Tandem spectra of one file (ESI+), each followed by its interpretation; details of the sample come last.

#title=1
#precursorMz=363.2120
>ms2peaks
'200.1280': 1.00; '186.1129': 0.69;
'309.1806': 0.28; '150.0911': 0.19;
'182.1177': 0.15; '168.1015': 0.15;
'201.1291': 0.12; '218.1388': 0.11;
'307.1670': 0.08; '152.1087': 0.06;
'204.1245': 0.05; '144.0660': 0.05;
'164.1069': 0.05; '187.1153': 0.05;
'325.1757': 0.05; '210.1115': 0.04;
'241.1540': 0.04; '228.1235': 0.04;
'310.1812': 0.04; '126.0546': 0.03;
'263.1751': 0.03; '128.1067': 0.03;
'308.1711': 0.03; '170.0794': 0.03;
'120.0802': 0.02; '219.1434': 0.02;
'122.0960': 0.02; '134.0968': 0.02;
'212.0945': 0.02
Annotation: Likely formula C16H30N2O7 ([M+H]+, ion C16H31N2O7+). It comes off at 1.4 min.
Fragment ions: 144.0660 C6H10NO3+; 150.0911 C9H12NO+; 164.1069 C10H14NO+; 168.1015 C9H14NO2+; 182.1177 C10H16NO2+; 186.1129 C9H16NO3+; 200.1280 C10H18NO3+; 218.1388 C10H20NO4+; 241.1540 C12H21N2O3+; 309.1806 C16H25N2O4+

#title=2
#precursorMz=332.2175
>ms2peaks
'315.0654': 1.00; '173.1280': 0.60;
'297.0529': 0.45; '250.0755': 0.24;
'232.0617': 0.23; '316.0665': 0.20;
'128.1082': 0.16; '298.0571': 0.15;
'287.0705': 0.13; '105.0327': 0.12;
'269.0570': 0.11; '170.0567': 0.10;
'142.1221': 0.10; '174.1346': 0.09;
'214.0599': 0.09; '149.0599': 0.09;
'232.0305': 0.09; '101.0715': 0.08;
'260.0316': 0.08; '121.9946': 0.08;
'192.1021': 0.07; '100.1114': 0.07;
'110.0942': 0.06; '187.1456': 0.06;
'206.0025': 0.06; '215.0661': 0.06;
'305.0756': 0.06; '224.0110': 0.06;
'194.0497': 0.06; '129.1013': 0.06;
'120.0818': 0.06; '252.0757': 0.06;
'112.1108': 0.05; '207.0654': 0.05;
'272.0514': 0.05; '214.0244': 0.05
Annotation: Small ions: 174.1346 C6H16N5O+, 173.1280 C8H17N2O2+, 100.1114 C6H14N+. Formula: undetermined. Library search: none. It comes off at 2.1 min.

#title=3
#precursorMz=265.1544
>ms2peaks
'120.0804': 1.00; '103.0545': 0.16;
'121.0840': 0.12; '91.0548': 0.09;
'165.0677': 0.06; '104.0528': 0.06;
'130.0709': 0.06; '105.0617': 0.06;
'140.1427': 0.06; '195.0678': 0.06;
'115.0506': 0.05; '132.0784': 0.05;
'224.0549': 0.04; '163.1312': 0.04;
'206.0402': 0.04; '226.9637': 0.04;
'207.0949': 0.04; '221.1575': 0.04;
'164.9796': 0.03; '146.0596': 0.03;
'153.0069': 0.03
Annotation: Likely formula C14H20N2O3 ([M+H]+, ion C14H21N2O3+). A better scan would help confirm this. It comes off at 1.4 min.
Fragment ions: 91.0548 C7H7+; 103.0545 C8H7+; 115.0506 C4H7N2O2+; 120.0804 C8H10N+; 140.1427 C9H18N+

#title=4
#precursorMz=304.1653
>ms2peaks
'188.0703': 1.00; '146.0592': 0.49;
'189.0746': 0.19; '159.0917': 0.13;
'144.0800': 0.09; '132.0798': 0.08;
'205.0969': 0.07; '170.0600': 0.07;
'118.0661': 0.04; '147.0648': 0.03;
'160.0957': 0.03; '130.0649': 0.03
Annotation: Tentatively Val-trp, CC(C)C(N)C(=O)NC(Cc1c[nH]c2ccccc12)C(=O)O or a related isomer (C16H21N3O3, [M+H]+). Likely class: Carboxylic acids and derivatives. It comes off at 2.4 min.
Possible structures for C16H21N3O3 [M+H]+ (probability): Val-trp, CC(C)C(N)C(=O)NC(Cc1c[nH]c2ccccc12)C(=O)O, p=63%; 2-(2-aminopentanoylamino)-3-(1H-indol-3-yl)propanoic acid, CCCC(N)C(=O)NC(Cc1c[nH]c2ccccc12)C(=O)O, p=7%; tryptophylvaline, CC(C)C(NC(=O)C(N)Cc1c[nH]c2ccccc12)C(=O)O, p=4%; other, p=26%
Fragment ions: 132.0798 C9H10N+; 144.0800 C10H10N+; 146.0592 C9H8NO+; 159.0917 C10H11N2+; 170.0600 C11H8NO+; 188.0703 C11H10NO2+; 205.0969 C11H13N2O2+

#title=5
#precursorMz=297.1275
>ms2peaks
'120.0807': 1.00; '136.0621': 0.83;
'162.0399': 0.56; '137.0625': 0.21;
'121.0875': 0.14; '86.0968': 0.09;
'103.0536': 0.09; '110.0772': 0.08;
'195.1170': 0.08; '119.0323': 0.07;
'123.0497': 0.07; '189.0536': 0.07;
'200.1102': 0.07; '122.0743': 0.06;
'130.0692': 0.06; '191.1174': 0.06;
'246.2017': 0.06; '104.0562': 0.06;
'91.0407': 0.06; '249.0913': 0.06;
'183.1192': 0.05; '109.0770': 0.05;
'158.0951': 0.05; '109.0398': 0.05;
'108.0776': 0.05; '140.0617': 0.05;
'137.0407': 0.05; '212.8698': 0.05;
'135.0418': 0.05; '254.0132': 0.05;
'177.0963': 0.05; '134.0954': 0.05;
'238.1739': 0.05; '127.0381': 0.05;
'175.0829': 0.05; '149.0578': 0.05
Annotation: Tentatively H-Phe-Met-OH, CSCCC(NC(=O)C(N)Cc1ccccc1)C(=O)O or a related isomer (C14H20N2O3S, [M+H]+). A better scan would help confirm this. It comes off at 2.2 min.
Possible structures for C14H20N2O3S [M+H]+ (probability): H-Phe-Met-OH, CSCCC(NC(=O)C(N)Cc1ccccc1)C(=O)O, p=42%; other, p=58%
Fragment ions: 86.0968 C5H12N+; 103.0536 C8H7+; 109.0398 C5H5N2O+; 120.0807 C8H10N+; 121.0875 C8H11N+•; 127.0381 C6H7O3+; 130.0692 C6H12NS+; 134.0954 C9H12N+; 136.0621 C7H8N2O+•; 137.0407 C8H9S+; 137.0625 C5H13O2S+; 158.0951 C11H12N+; 183.1192 C11H19S+; 189.0536 C11H9O3+; 191.1174 C11H15N2O+; 200.1102 C10H18NOS+

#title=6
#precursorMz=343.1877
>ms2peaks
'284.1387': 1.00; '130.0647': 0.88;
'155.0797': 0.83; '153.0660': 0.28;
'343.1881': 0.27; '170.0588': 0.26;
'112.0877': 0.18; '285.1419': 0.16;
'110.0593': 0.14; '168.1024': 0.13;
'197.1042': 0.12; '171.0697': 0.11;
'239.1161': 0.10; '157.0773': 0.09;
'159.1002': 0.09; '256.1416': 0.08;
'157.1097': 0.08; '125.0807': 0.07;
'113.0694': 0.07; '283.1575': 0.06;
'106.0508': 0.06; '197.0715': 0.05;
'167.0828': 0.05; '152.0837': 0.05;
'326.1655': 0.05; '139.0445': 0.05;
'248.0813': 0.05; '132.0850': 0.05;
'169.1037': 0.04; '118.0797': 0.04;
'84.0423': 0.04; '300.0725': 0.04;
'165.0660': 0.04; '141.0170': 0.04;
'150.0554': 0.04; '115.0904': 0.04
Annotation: Tentatively NC(N)=NCCCC1NC(=O)C(Cc2c[nH]c3ccccc23)NC1=O or a related isomer (C17H22N6O2, [M+H]+). Likely class: Indoles and derivatives. It comes off at 1.0 min.
Possible structures for C17H22N6O2 [M+H]+ (probability): NC(N)=NCCCC1NC(=O)C(Cc2c[nH]c3ccccc23)NC1=O, p=51%; other, p=49%
Fragment ions: 110.0593 C6H8NO+; 130.0647 C9H8N+; 150.0554 C8H8NO2+; 153.0660 C7H9N2O2+; 155.0797 C5H9N5O+•; 165.0660 C8H9N2O2+; 168.1024 C9H14NO2+; 170.0588 C11H8NO+; 239.1161 C13H13N5+•; 284.1387 C16H18N3O2+; 343.1881 C17H23N6O2+ precursor

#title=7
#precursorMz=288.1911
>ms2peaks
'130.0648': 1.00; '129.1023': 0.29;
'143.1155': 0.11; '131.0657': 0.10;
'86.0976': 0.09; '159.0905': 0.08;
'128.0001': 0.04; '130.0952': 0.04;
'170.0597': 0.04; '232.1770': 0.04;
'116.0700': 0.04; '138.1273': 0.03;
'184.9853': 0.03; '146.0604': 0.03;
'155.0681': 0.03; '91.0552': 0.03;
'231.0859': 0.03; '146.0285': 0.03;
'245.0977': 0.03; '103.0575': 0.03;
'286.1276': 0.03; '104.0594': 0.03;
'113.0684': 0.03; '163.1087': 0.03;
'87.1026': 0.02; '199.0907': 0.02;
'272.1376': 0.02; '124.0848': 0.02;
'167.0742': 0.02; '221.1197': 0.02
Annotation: Likely formula C13H25N3O4 ([M+H]+, ion C13H26N3O4+). A better scan would help confirm this. It comes off at 2.1 min.
Possible structures for C13H25N3O4 [M+H]+ (probability): Gly-Val-Ile, CCC(C)C(NC(=O)C(NC(=O)CN)C(C)C)C(=O)O, p=13%; Gly-Ile-Val, CCC(C)C(NC(=O)CN)C(=O)NC(C(=O)O)C(C)C, p=6%; Gly-Val-Leu, CC(C)CC(NC(=O)C(NC(=O)CN)C(C)C)C(=O)O, p=6%; other, p=75%
Fragment ions: 129.1023 C6H13N2O+; 130.0648 C9H8N+; 159.0905 C10H11N2+

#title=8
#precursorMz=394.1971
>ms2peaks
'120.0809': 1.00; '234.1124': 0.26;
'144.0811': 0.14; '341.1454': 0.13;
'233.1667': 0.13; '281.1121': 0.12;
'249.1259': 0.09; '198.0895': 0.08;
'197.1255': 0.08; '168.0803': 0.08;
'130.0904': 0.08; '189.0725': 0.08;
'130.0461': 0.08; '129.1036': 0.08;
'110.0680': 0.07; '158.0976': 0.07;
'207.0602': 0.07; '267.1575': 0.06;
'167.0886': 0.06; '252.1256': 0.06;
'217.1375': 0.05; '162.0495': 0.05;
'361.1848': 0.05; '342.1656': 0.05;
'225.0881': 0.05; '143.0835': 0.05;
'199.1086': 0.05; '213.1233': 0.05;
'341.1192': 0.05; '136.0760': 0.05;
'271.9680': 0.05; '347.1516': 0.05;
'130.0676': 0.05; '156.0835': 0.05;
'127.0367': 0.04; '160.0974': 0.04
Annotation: Likely formula C19H27N3O6 ([M+H]+, ion C19H28N3O6+). It comes off at 2.3 min.
Possible structures for C19H27N3O6 [M+H]+ (probability): Leu-Phe-Asp, CC(C)CC(N)C(=O)NC(Cc1ccccc1)C(=O)NC(CC(=O)O)C(=O)O, p=8%; Ile-Phe-Asp, CCC(C)C(N)C(=O)NC(Cc1ccccc1)C(=O)NC(CC(=O)O)C(=O)O, p=3%; other, p=89%
Fragment ions: 120.0809 C8H10N+; 136.0760 C8H10NO+; 144.0811 C10H10N+; 160.0974 C7H14NO3+; 168.0803 C12H10N+; 207.0602 C6H11N2O6+; 213.1233 C10H17N2O3+; 234.1124 C13H16NO3+; 249.1259 C18H17O+; 267.1575 C15H23O4+; 281.1121 C13H17N2O5+; 342.1656 C15H24N3O6+

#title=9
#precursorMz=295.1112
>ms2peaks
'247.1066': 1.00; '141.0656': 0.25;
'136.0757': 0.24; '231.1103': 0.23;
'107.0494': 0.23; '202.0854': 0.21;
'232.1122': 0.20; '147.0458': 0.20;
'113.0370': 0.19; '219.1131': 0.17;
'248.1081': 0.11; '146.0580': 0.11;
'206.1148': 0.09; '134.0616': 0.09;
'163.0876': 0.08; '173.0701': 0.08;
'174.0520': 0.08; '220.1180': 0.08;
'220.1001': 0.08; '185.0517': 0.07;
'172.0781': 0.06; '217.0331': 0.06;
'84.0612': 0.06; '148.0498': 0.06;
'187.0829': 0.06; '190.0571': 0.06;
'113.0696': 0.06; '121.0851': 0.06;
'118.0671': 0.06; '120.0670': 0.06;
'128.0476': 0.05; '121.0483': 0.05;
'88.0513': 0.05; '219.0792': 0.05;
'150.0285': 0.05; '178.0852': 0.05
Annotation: Ion formula probably C14H19N2O3S+. It comes off at 1.6 min.
Possible structures for C14H18N2O3S [M+H]+ (probability): CSCCC1NC(=O)C(Cc2ccc(O)cc2)NC1=O, p=40%; other, p=60%
Fragment ions: 107.0494 C7H7O+; 121.0851 C5H13O3+; 136.0757 C8H10NO+; 141.0656 C6H9N2O2+; 172.0781 C8H14NOS+; 173.0701 C10H9N2O+; 178.0852 C10H12NO2+; 202.0854 C12H12NO2+; 219.0792 C8H15N2O3S+; 219.1131 C12H15N2O2+; 247.1066 C13H15N2O3+

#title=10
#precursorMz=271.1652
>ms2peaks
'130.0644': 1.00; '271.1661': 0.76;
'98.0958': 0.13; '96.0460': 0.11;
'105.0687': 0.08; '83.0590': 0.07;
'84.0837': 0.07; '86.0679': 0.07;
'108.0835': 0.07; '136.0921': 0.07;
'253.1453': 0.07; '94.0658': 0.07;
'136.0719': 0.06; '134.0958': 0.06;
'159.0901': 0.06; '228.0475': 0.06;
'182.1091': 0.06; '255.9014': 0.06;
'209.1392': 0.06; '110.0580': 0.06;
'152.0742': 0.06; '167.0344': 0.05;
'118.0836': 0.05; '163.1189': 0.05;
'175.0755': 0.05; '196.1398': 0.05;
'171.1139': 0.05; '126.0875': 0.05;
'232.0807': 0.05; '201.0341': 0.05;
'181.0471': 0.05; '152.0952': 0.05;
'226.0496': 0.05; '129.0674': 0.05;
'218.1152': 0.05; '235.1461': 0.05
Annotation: Likely formula C13H22N2O4 ([M+H]+, ion C13H23N2O4+). A better scan would help confirm this. It comes off at 1.5 min.
Fragment ions: 94.0658 C6H8N+; 98.0958 C6H12N+; 105.0687 C8H9+; 130.0644 C9H8N+; 134.0958 C9H12N+; 175.0755 C11H11O2+; 271.1661 C13H23N2O4+ precursor

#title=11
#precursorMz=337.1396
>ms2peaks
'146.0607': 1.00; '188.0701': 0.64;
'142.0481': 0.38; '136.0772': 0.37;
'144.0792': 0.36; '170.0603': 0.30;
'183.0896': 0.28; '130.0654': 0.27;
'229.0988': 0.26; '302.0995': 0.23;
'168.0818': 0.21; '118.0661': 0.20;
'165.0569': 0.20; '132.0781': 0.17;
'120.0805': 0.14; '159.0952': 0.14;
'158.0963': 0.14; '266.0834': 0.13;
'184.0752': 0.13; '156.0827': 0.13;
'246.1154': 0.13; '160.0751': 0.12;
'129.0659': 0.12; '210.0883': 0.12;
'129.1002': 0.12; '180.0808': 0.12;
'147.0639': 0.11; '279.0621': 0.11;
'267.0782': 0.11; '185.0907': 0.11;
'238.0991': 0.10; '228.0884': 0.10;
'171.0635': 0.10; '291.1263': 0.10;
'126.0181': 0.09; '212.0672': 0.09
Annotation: Ion formula C16H21N2O6+; adduct and structure open. A better scan would help confirm this. It comes off at 1.0 min.

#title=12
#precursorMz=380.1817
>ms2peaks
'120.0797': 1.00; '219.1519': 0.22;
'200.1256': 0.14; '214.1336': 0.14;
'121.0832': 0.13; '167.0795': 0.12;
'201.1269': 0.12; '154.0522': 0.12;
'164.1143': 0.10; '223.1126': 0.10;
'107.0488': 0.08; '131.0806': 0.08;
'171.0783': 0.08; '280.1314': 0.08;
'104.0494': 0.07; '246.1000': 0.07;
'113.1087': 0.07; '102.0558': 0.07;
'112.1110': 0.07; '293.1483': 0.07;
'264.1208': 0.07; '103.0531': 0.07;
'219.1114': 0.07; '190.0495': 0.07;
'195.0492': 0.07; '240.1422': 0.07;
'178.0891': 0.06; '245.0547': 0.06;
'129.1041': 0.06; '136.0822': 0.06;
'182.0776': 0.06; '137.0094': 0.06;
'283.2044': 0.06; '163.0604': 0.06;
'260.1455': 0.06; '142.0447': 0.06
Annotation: Small ions: 131.0806 C5H11N2O2+, 107.0488 C7H7O+, 104.0494 C7H6N+. Formula: undetermined. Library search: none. It comes off at 1.2 min.

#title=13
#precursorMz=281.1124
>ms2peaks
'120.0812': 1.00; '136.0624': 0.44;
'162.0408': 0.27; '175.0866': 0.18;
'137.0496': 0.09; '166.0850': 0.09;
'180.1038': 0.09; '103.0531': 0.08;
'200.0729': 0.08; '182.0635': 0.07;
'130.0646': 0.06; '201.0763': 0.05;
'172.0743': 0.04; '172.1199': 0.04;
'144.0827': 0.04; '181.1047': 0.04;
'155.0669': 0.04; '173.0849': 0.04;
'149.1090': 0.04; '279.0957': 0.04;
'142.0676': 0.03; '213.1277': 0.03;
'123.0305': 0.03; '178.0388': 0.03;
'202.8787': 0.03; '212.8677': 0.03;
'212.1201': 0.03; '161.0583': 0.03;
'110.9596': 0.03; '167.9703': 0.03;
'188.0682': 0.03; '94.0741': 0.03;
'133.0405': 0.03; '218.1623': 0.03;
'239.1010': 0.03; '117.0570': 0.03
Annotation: Small ions: 162.0408 C6H4N5O+, 130.0646 C9H8N+, 120.0812 C8H10N+. Formula: undetermined. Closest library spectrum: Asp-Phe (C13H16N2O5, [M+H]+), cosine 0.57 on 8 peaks; too weak to name it. It comes off at 0.9 min.

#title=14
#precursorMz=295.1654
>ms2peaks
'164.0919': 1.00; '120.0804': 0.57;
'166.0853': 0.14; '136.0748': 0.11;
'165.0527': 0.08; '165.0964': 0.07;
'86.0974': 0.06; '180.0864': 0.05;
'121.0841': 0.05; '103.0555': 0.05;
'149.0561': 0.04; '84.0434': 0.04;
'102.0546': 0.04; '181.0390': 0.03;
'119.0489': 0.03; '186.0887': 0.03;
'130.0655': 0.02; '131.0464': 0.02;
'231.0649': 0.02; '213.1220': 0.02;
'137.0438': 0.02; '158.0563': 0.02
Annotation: Tentatively H-Leu-Tyr-OH, CC(C)CC(N)C(=O)NC(Cc1ccc(O)cc1)C(=O)O or a related isomer (C15H22N2O4, [M+H]+). Likely class: Carboxylic acids and derivatives. It comes off at 1.0 min.
Possible structures for C15H22N2O4 [M+H]+ (probability): H-Leu-Tyr-OH, CC(C)CC(N)C(=O)NC(Cc1ccc(O)cc1)C(=O)O, p=14%; Ile-Tyr, CCC(C)C(N)C(=O)NC(Cc1ccc(O)cc1)C(=O)O, p=8%; 2-(6-aminohexanoylamino)-3-(4-hydroxyphenyl)propanoic acid, NCCCCCC(=O)NC(Cc1ccc(O)cc1)C(=O)O, p=4%; other, p=74%
Fragment ions: 84.0434 C4H6NO+; 120.0804 C8H10N+; 136.0748 C8H10NO+; 149.0561 C4H9N2O4+; 164.0919 C6H14NO4+; 166.0853 C9H12NO2+

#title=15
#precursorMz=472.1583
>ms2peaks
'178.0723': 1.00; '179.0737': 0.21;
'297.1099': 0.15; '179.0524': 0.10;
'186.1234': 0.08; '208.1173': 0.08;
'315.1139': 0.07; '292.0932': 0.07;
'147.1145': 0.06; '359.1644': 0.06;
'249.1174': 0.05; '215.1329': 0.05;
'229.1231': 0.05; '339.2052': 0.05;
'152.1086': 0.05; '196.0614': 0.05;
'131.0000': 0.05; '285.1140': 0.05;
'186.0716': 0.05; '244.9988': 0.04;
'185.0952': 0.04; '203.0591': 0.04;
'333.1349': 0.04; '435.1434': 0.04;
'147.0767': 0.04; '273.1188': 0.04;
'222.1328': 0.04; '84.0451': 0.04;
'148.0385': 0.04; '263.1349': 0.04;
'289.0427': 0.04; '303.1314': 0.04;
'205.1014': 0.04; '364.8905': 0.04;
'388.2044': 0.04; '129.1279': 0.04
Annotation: Ion formula probably C20H22N7O7+. A better scan would help confirm this. It comes off at 1.3 min.
Possible structures for C20H21N7O7 [M+H]+ (probability): 10-Formyldihydrofolate, Nc1nc2c(c(=O)[nH]1)N=C(CN(C=O)c1ccc(C(=O)NC(CCC(=O)O)C(=O)O)cc1)CN2, p=21%; other, p=79%
Fragment ions: 84.0451 C4H6NO+; 147.0767 C5H11N2O3+; 148.0385 C8H6NO2+; 178.0723 C7H8N5O+; 185.0952 C13H13O+; 186.0716 C3H12N3O6+; 186.1234 C8H16N3O2+; 196.0614 C10H6N5+; 273.1188 C10H17N4O5+; 292.0932 C14H10N7O+; 333.1349 C19H17N4O2+

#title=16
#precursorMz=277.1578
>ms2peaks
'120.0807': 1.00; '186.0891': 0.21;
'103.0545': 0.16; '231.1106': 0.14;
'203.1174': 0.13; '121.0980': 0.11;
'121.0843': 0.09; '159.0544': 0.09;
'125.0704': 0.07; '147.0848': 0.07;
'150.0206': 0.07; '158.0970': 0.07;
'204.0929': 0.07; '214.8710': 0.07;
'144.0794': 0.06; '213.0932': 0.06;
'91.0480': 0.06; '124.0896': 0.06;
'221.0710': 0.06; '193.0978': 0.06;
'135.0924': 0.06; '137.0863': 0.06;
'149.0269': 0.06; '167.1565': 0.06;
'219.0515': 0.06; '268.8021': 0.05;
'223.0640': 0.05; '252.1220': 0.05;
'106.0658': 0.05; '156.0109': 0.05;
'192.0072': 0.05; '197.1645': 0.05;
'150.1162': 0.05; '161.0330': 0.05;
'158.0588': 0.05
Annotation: Small ions: 103.0545 C8H7+. Formula: undetermined. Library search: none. It comes off at 2.0 min.

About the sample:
Source: Mus musculus
MS platform: impact
Material: caecum tissue
Health: healthy
Method: C18 RP-UHPLC, Bruker Maxis Impact, positive ESI
Extract: methanol-water (1:1)
Project: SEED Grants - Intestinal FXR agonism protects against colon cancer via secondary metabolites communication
